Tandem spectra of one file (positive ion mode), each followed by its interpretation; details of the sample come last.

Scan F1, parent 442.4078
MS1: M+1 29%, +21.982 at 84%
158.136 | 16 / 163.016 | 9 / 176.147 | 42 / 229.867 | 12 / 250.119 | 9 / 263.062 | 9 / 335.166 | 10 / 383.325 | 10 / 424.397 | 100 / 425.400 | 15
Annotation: Unknown. Retention time: 855 s. Collision energy 30.

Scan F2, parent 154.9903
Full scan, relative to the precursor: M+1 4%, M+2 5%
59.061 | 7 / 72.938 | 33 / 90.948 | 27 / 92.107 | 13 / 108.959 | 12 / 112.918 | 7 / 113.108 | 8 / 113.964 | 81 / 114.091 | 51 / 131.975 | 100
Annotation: Likely inorganic or metal-containing ion. Retention time: 856 s. Collision energy 30.

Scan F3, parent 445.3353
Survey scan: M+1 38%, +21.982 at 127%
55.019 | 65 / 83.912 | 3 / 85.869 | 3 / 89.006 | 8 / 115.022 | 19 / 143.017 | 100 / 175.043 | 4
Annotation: Small ions: 55.019 C3H3O+. Retention time: 857 s. Collision energy 30.

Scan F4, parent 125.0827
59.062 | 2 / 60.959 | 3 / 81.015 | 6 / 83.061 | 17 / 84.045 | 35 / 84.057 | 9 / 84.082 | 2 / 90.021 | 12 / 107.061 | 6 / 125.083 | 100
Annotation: Small ions: 84.082 C5H10N+, 84.045 C4H6NO+, 83.061 C4H7N2+. The spectrum may be mixed. Retention time: 859 s. Collision energy 30.

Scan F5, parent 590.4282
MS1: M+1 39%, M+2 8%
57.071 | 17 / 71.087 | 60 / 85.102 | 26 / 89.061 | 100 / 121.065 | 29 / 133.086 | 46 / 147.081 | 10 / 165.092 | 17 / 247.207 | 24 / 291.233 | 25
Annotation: Small ions: 89.061 C4H9O2+, 85.102 C6H13+, 71.087 C5H11+, 57.071 C4H9+. Retention time: 859 s. Collision energy 30.

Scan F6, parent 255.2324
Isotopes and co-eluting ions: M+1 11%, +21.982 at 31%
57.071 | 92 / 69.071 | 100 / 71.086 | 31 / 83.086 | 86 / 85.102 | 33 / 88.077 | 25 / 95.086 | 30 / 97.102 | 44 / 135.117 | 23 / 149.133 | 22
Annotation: Small ions: 97.102 C7H13+, 95.086 C7H11+, 85.102 C6H13+, 83.086 C6H11+, 71.086 C5H11+, 69.071 C5H9+, 57.071 C4H9+. Retention time: 859 s. Collision energy 30.

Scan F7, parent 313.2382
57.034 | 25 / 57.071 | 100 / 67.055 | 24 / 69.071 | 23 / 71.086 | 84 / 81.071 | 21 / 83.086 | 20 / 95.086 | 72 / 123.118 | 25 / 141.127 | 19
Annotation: Small ions: 123.118 C9H15+, 95.086 C7H11+, 83.086 C6H11+, 81.071 C6H9+, 71.086 C5H11+, 69.071 C5H9+, 67.055 C5H7+, 57.071 C4H9+, 57.034 C3H5O+. The spectrum may be mixed. Retention time: 860 s. Collision energy 30.

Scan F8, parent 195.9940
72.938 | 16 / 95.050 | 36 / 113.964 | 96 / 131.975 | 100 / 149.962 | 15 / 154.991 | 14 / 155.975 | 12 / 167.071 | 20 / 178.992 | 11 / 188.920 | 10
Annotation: Likely inorganic or metal-containing ion. Retention time: 860 s. Collision energy 30.

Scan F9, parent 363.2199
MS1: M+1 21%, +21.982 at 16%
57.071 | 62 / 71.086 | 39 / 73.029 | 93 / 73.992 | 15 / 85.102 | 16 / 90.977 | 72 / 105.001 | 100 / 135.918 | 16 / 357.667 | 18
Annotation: Small ions: 85.102 C6H13+, 73.029 C3H5O2+, 71.086 C5H11+, 57.071 C4H9+. Retention time: 860 s. Collision energy 30.

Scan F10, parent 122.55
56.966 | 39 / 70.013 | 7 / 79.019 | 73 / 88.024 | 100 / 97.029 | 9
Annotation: Unknown. Retention time: 861 s. Collision energy 30.

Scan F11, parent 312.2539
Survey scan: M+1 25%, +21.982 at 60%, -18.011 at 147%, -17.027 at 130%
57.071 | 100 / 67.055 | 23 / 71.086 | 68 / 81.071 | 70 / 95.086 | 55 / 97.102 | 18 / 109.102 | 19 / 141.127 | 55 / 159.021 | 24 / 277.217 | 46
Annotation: Small ions: 109.102 C8H13+, 97.102 C7H13+, 95.086 C7H11+, 81.071 C6H9+, 71.086 C5H11+, 67.055 C5H7+, 57.071 C4H9+. Retention time: 863 s. Collision energy 30.

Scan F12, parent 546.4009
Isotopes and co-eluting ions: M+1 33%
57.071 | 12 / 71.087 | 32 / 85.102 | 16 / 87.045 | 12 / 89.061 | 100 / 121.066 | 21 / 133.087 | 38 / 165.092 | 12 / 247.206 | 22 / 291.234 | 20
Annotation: Small ions: 121.066 C8H9O+, 89.061 C4H9O2+, 87.045 C4H7O2+, 85.102 C6H13+, 71.087 C5H11+, 57.071 C4H9+. Retention time: 864 s. Collision energy 30.

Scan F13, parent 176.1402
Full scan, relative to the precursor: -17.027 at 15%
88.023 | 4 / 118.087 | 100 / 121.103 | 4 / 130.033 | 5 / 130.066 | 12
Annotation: Small ions: 118.087 C5H12NO2+. Retention time: 864 s. Collision energy 30.

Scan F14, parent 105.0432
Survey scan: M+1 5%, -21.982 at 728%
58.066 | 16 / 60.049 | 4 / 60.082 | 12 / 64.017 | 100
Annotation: Unknown. Retention time: 865 s. Collision energy 30.

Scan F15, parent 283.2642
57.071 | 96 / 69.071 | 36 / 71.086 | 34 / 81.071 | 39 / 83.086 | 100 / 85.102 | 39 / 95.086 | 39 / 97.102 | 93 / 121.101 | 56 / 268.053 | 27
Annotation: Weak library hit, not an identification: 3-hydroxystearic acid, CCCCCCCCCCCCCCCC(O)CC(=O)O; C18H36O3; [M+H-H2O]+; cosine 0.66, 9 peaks. Small ions: 97.102 C7H13+, 95.086 C7H11+, 85.102 C6H13+, 83.086 C6H11+, 81.071 C6H9+, 71.086 C5H11+, 69.071 C5H9+, 57.071 C4H9+. Retention time: 865 s. Collision energy 30.

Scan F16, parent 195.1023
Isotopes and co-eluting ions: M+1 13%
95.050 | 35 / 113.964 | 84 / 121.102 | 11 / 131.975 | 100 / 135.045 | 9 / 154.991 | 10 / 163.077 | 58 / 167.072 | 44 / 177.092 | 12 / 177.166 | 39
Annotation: Small ions: 121.102 C9H13+, 95.050 C6H7O+. Retention time: 866 s. Collision energy 30.

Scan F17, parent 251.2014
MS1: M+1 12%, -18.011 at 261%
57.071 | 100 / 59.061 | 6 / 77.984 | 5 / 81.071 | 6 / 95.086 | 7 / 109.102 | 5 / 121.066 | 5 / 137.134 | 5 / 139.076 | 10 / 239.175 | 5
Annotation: Small ions: 137.134 C10H17+, 121.066 C8H9O+, 95.086 C7H11+, 81.071 C6H9+, 59.061 C2H7N2+, 57.071 C4H9+. Retention time: 866 s. Collision energy 30.

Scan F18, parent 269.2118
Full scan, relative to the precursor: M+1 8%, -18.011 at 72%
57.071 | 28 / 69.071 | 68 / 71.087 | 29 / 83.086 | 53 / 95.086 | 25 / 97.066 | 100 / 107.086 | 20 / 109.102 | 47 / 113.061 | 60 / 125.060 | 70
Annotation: Small ions: 113.061 C6H9O2+, 109.102 C8H13+, 107.086 C8H11+, 97.066 C6H9O+, 95.086 C7H11+, 83.086 C6H11+, 71.087 C5H11+, 69.071 C5H9+, 57.071 C4H9+. Retention time: 867 s. Collision energy 30.

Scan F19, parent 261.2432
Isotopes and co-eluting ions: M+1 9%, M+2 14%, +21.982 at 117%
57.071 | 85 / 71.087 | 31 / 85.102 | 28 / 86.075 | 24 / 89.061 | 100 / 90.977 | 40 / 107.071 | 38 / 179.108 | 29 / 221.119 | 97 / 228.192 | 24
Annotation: Small ions: 107.071 C4H11O3+, 89.061 C4H9O2+, 85.102 C6H13+, 71.087 C5H11+, 57.071 C4H9+. Retention time: 867 s. Collision energy 30.

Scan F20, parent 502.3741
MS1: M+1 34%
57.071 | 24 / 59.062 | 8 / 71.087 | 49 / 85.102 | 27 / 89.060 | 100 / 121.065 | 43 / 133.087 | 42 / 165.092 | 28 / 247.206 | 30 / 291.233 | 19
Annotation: Small ions: 133.087 C6H13O3+, 89.060 C4H9O2+, 85.102 C6H13+, 71.087 C5H11+, 59.062 C2H7N2+, 57.071 C4H9+. Retention time: 869 s. Collision energy 30.

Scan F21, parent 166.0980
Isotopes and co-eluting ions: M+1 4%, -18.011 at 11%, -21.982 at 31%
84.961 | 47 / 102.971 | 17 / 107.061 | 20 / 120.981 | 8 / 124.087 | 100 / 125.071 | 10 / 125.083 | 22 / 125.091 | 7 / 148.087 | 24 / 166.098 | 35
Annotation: Small ions: 148.087 C8H10N3+, 125.083 C5H9N4+, 107.061 C6H7N2+. Retention time: 871 s. Collision energy 30.

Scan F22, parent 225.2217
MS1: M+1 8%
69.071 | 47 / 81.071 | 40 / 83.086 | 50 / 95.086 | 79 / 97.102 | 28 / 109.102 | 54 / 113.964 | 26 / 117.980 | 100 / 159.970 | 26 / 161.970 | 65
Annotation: Small ions: 109.102 C8H13+, 97.102 C7H13+, 95.086 C7H11+, 83.086 C6H11+, 81.071 C6H9+, 69.071 C5H9+. Retention time: 871 s. Collision energy 30.

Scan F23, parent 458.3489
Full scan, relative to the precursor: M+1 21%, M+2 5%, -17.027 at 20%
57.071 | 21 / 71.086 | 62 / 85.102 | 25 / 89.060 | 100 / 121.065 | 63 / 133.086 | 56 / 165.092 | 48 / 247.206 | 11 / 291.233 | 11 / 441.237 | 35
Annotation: Small ions: 89.060 C4H9O2+, 85.102 C6H13+, 71.086 C5H11+, 57.071 C4H9+. Retention time: 871 s. Collision energy 30.

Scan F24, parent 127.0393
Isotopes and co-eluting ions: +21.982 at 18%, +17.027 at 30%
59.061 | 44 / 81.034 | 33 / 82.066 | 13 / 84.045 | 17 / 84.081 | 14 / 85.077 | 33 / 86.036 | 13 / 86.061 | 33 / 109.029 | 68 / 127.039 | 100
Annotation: Small ions: 81.034 C5H5O+. Retention time: 872 s. Collision energy 30.

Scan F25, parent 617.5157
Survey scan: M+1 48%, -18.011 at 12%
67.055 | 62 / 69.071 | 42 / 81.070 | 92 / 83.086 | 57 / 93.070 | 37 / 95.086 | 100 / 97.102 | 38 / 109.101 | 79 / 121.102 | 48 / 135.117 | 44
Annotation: Small ions: 135.117 C10H15+, 121.102 C9H13+, 109.101 C8H13+, 97.102 C7H13+, 95.086 C7H11+, 93.070 C7H9+, 83.086 C6H11+, 81.070 C6H9+, 69.071 C5H9+, 67.055 C5H7+. Retention time: 876 s. Collision energy 30.

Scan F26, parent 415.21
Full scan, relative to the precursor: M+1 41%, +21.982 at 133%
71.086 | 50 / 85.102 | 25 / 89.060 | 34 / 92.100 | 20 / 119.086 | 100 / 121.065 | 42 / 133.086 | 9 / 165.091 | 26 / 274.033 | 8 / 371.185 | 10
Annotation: Small ions: 119.086 C9H11+, 89.060 C4H9O2+, 85.102 C6H13+, 71.086 C5H11+. Retention time: 877 s. Collision energy 30.

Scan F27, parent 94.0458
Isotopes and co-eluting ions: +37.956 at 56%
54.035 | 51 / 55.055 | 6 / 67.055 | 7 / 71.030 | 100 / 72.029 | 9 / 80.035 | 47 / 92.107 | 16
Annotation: Unassigned. Retention time: 880 s. Collision energy 30.

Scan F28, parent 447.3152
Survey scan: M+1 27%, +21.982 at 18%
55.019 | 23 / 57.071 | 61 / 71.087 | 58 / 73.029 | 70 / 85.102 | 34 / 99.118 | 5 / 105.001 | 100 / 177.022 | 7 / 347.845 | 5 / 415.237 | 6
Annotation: Small ions: 85.102 C6H13+, 73.029 C3H5O2+, 71.087 C5H11+, 57.071 C4H9+, 55.019 C3H3O+. Retention time: 881 s. Collision energy 30.

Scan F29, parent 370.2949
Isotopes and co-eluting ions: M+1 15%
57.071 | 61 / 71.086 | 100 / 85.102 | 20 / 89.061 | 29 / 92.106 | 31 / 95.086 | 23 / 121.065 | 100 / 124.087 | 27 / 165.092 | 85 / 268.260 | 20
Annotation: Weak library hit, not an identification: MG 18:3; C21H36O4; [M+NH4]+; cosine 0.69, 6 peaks. Small ions: 124.087 C6H10N3+, 95.086 C7H11+, 89.061 C4H9O2+, 85.102 C6H13+, 71.086 C5H11+, 57.071 C4H9+. Retention time: 882 s. Collision energy 30.

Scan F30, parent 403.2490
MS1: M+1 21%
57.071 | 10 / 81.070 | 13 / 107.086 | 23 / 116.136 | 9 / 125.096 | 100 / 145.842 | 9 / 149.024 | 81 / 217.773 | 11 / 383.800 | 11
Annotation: Small ions: 107.086 C8H11+, 81.070 C6H9+, 57.071 C4H9+. Retention time: 882 s. Collision energy 30.

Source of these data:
Species: Zea mays
Acquired on: Thermo Q Exactive Orbitrap
Material: Maize kernel
Treatment: control temperature (normal day / normal night)
Method: positive mode
Time: 16 days after pollination
This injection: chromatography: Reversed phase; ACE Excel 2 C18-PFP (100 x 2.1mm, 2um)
Data set: 2014 Biotron Experiment Metabolites
